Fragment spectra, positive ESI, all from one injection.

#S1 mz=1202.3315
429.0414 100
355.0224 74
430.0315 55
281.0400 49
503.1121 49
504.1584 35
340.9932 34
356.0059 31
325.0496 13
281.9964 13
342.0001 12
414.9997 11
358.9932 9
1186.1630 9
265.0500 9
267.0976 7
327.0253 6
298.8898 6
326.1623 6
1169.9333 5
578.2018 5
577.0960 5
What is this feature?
Likely siloxane background ion. A better scan would help confirm this. (p = 0.93). Eluted at 25.8 min.

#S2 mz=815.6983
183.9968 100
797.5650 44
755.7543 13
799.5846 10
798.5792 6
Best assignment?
Ion formula probably C47H96N2O6P+. Some main peaks are unassigned, so the spectrum may be mixed. Eluted at 24.4 min.

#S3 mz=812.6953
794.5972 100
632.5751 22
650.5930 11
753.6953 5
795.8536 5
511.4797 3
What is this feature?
Ion formula probably C48H94NO8+. A better scan would help confirm this. Eluted at 24.5 min.

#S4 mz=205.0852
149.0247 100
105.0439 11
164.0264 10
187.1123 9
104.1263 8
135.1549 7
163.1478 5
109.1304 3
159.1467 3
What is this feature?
The ion is C12H13O3+. A better scan would help confirm this. Eluted at 25.7 min.

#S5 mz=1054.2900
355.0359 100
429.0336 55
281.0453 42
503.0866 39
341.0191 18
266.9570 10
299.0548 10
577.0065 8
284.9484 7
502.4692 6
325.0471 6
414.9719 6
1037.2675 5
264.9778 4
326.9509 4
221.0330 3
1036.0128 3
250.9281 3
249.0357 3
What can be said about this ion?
Likely siloxane background ion. A better scan would help confirm this. (p = 0.93). Eluted at 25.0 min.

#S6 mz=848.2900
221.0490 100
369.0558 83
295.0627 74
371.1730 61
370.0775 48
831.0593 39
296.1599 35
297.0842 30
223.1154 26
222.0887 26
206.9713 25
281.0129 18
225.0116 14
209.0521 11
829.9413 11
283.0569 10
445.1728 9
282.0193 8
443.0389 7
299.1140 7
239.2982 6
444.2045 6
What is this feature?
Likely siloxane background ion. A better scan would help confirm this. (p = 0.93). Eluted at 24.4 min.

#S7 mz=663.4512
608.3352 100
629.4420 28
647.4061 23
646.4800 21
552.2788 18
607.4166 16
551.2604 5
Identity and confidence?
The ion is C42H64O4P+. A better scan would help confirm this. Some main peaks are unassigned, so the spectrum may be mixed. Eluted at 24.5 min.

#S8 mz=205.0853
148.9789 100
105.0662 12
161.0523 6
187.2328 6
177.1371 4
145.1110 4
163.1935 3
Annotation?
The ion is C12H13O3+. A better scan would help confirm this. Some main peaks are unassigned, so the spectrum may be mixed. Eluted at 24.6 min.

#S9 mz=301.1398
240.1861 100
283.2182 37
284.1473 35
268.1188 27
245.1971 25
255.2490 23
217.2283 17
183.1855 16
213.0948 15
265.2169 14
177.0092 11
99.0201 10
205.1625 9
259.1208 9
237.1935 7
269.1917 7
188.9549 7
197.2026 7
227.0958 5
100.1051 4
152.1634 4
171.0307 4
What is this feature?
The ion is C16H22NaO4+. Another ion of the same compound would help confirm this. Eluted at 25.8 min.

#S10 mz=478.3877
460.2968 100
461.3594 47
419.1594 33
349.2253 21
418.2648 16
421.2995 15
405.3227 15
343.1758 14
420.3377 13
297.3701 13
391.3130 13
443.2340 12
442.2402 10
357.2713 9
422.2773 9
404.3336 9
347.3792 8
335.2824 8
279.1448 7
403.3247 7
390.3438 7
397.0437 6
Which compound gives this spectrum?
Ion formula probably C29H52NO4+. A better scan would help confirm this. Some main peaks are unassigned, so the spectrum may be mixed. Eluted at 24.9 min.

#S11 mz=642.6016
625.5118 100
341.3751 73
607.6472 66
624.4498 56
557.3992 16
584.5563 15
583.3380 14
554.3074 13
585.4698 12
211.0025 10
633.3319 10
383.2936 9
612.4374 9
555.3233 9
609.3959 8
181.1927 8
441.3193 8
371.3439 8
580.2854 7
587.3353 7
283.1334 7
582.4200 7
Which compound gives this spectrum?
Ion formula probably C39H80NO5+. Eluted at 25.1 min.

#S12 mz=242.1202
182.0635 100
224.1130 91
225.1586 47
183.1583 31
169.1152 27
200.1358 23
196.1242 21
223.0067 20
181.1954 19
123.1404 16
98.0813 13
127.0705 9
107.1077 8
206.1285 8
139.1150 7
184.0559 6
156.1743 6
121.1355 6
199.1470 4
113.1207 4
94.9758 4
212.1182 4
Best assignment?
C12H20NO2S+; most likely C12H19NO2S as [M+H]+. No structure assigned. Some main peaks are unassigned, so the spectrum may be mixed. Eluted at 25.6 min.

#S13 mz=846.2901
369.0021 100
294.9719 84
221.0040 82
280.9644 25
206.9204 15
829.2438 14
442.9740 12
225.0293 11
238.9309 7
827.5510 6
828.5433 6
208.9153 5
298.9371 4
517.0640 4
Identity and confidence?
Likely siloxane background ion. A better scan would help confirm this. (p = 0.93). Eluted at 24.4 min.

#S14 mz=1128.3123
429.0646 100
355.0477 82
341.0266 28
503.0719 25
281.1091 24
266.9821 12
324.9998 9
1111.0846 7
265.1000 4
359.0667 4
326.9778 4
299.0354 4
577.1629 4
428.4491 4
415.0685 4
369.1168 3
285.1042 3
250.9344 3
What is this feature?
Likely siloxane background ion. A better scan would help confirm this. (p = 0.93). Eluted at 25.4 min.

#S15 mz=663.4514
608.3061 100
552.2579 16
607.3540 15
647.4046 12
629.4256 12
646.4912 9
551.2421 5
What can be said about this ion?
The ion is C42H64O4P+. A better scan would help confirm this. Some main peaks are unassigned, so the spectrum may be mixed. Eluted at 25.7 min.

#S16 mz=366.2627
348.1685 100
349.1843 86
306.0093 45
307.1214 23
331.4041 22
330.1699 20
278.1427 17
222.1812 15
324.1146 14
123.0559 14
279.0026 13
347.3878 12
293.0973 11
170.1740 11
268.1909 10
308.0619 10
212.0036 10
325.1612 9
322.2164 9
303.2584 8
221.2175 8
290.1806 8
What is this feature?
Ion formula probably C21H36NO4+. Some main peaks are unassigned, so the spectrum may be mixed. Eluted at 26.0 min.

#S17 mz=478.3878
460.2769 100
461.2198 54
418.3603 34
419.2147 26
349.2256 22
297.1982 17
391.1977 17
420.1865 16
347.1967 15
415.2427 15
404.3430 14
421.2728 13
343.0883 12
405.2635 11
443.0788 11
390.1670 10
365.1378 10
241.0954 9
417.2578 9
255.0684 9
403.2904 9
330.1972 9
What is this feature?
Ion formula probably C29H52NO4+. Some main peaks are unassigned, so the spectrum may be mixed. Eluted at 25.6 min.

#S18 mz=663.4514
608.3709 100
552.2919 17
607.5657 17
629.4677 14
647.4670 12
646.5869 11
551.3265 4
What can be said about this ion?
The ion is C42H64O4P+. A better scan would help confirm this. Some main peaks are unassigned, so the spectrum may be mixed. Eluted at 25.3 min.

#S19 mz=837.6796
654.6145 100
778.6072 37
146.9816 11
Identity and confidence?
Likely the lipid SM 42:1;O2 (C47H95N2O6P, [M+Na]+). (p = 0.83). Eluted at 24.3 min.
Peak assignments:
  146.9816 = C2H5NaO4P+
  654.6145 = C42H81NNaO2+
  778.6072 = C44H86NNaO6P+

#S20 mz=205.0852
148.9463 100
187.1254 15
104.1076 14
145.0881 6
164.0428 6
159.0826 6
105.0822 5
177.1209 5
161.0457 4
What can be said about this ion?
Ion formula probably C12H13O3+. A better scan would help confirm this. Some main peaks are unassigned, so the spectrum may be mixed. Eluted at 25.3 min.

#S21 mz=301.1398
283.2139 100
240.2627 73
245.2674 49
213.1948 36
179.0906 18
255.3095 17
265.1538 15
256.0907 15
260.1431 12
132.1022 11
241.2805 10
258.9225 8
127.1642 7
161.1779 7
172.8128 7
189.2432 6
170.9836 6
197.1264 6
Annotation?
Ion formula probably C16H22NaO4+. A better scan would help confirm this. Eluted at 24.6 min.

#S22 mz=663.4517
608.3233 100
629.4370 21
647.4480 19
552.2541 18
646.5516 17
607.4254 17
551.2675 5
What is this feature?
The ion is C42H64O4P+. A better scan would help confirm this. Some main peaks are unassigned, so the spectrum may be mixed. Eluted at 24.9 min.

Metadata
Source: Homo sapiens
Acquired on: LTQ Velos ETD
Clinical group: undiagnosed disease patient or relative
Material: cerebrospinal fluid
Method: LC-MS/MS lipidomics, positive mode
Data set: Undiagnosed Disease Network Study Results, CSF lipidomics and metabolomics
